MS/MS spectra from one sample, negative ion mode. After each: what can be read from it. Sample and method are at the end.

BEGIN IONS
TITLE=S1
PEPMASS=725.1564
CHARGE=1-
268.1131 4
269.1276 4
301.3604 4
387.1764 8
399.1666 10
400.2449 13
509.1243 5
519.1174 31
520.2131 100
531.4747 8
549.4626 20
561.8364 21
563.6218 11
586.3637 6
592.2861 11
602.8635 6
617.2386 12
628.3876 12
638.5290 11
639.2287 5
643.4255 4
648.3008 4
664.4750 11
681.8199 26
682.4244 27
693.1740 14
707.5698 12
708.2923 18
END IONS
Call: Tentative composition C31H33O20-. Some main peaks are unassigned, so the spectrum may be mixed. Retention time: 2315 s. Energy setting: 35.

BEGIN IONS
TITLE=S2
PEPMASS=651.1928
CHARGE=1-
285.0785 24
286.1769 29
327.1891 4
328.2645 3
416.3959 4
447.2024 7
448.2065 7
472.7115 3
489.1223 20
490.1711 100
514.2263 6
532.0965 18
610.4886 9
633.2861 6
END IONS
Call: Tentative composition C30H35O16-. A better scan would help confirm this. (p = 0.79). Retention time: 2315 s. Energy setting: 35.
Peak formulas, by exact mass: 447.2024 = C24H31O8-; 490.1711 = C21H30O13-•

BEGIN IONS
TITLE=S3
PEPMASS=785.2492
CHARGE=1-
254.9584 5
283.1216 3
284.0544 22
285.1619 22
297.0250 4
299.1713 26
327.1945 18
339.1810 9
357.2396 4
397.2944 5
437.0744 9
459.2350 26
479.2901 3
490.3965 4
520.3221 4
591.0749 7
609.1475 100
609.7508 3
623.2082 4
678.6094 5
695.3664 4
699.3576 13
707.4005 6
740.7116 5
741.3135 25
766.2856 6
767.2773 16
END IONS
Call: Tentative composition C40H41N4O11S-. (p = 0.57). Retention time: 2316 s. Energy setting: 35.
Candidates for C40H42N4O11S [M-H]-, with the chance of each: 0.20 ecteinascidin 786, COc1cc2c(cc1O)CCNC21C[S+]([O-])C2c3c(OC(C)=O)c(C)c4c(c3C(COC1=O)N1C(C#N)C3Cc5cc(C)c(OC)c(O)c5C(C21)N3C)OCO4; 0.80 not listed
Peak formulas, by exact mass: 284.0544 = C19H10NS-; 285.1619 = C17H21N2O2-; 339.1810 = C18H27O6-; 437.0744 = C20H13N4O8-

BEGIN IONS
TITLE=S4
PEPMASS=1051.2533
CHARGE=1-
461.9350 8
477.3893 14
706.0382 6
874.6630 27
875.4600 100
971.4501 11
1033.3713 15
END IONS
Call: Tentative composition C46H51O28-. A better scan would help confirm this. Some main peaks are unassigned, so the spectrum may be mixed. Retention time: 2316 s. Energy setting: 35.

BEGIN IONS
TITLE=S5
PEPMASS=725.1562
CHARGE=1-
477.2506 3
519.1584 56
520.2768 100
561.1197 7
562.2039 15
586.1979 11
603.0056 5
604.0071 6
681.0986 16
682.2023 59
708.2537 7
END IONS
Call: Tentative composition C31H33O20-. A better scan would help confirm this. Some main peaks are unassigned, so the spectrum may be mixed. Retention time: 2317 s. Energy setting: 35.

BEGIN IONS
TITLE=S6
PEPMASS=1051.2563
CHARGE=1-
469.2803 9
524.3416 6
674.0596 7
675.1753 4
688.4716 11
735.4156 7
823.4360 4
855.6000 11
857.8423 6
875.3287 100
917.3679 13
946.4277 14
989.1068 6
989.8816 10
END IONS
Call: Tentative composition C46H51O28-. A better scan would help confirm this. Some main peaks are unassigned, so the spectrum may be mixed. Retention time: 2317 s. Energy setting: 35.

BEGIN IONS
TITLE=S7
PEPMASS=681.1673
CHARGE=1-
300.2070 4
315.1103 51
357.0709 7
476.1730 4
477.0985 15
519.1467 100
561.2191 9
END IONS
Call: Tentative composition C30H33O18-. A better scan would help confirm this. Retention time: 2318 s. Energy setting: 35.

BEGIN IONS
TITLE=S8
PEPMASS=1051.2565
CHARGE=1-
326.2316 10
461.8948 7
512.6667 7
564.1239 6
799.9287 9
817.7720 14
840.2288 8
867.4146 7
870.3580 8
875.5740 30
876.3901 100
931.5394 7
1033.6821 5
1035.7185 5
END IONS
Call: Tentative composition C46H51O28-. A better scan would help confirm this. Some main peaks are unassigned, so the spectrum may be mixed. Retention time: 2319 s. Energy setting: 35.

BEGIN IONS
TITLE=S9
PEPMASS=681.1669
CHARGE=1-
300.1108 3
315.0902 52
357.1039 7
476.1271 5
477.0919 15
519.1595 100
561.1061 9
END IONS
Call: Tentative composition C30H33O18-. A better scan would help confirm this. Retention time: 2320 s. Energy setting: 35.

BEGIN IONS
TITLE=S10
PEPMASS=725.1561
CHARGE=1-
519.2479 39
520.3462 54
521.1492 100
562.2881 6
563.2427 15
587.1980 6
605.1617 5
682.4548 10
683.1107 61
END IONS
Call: Tentative composition C31H33O20-. A better scan would help confirm this. Retention time: 2320 s. Energy setting: 35.

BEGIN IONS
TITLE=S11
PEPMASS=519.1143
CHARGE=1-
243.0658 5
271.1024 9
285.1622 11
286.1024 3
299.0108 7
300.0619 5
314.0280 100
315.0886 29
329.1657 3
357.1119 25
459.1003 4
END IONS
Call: Tentative composition C24H23O13-. A better scan would help confirm this. (p = 0.69). Retention time: 2320 s. Energy setting: 35.
Peak formulas, by exact mass: 243.0658 = C14H11O4-; 314.0280 = C12H10O10-•; 315.0886 = C17H15O6-

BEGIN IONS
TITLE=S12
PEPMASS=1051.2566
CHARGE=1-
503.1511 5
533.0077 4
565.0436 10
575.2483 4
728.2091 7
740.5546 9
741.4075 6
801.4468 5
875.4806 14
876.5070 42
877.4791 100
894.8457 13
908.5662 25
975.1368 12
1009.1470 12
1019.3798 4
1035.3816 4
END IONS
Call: Tentative composition C46H51O28-. A better scan would help confirm this. Some main peaks are unassigned, so the spectrum may be mixed. Retention time: 2322 s. Energy setting: 35.

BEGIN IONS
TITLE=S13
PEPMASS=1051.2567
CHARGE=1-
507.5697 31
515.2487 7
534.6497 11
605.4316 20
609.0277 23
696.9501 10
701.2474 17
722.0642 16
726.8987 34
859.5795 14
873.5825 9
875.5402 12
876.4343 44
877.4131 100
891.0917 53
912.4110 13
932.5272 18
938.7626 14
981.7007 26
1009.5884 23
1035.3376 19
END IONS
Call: Tentative composition C46H51O28-. A better scan would help confirm this. Some main peaks are unassigned, so the spectrum may be mixed. Retention time: 2324 s. Energy setting: 35.

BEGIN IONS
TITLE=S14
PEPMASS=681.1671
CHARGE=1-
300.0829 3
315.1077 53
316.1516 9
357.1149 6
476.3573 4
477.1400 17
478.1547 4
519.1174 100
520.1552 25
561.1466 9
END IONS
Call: Tentative composition C30H33O18-. Retention time: 2325 s. Energy setting: 35.

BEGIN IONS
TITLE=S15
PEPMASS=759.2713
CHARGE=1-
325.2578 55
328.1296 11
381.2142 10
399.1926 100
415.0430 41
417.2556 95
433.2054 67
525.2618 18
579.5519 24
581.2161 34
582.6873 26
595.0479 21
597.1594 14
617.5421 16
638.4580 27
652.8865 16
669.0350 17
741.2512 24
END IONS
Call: Tentative composition C34H47O19-. A better scan would help confirm this. Some main peaks are unassigned, so the spectrum may be mixed. Retention time: 2328 s. Energy setting: 35.

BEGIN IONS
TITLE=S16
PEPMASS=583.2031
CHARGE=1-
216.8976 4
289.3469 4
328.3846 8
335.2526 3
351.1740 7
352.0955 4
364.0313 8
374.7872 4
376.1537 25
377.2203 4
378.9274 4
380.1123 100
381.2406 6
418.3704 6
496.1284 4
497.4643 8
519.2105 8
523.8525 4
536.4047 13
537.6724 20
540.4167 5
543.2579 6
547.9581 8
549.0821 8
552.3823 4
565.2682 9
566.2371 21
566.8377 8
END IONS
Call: Tentative composition C27H35O14-. (p = 0.54). Retention time: 2331 s. Energy setting: 35.
Peak formulas, by exact mass: 351.1740 = C26H23O-; 376.1537 = C20H24O7-•; 380.1123 = C18H20O9-•

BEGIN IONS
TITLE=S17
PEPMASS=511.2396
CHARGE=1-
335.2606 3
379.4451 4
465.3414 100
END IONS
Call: Tentative composition C22H39O13-. A better scan would help confirm this. Some main peaks are unassigned, so the spectrum may be mixed. Retention time: 2332 s. Energy setting: 35.

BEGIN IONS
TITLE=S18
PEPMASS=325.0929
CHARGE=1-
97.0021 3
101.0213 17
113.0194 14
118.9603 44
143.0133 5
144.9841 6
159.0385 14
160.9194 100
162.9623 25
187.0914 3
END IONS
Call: Tentative composition C15H17O8-. A better scan would help confirm this. Some main peaks are unassigned, so the spectrum may be mixed. Retention time: 2337 s. Energy setting: 35.

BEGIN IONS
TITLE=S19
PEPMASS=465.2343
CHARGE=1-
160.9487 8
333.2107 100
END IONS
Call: Composition C21H37O11-; not identified further. Another ion of the same compound would help confirm this. Retention time: 2338 s. Energy setting: 35.

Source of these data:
Listed for the study as a whole: Petroselinum crispum, blank sample
Mass spectrometer: LTQ-FT (Thermo Fisher Scientific)
This injection: cultivar: Paramount; tissue: shoot; treatment: greenhouse grown; organism: Petroselinum crispum
Dataset: LC-MS analysis of parsley
Accession: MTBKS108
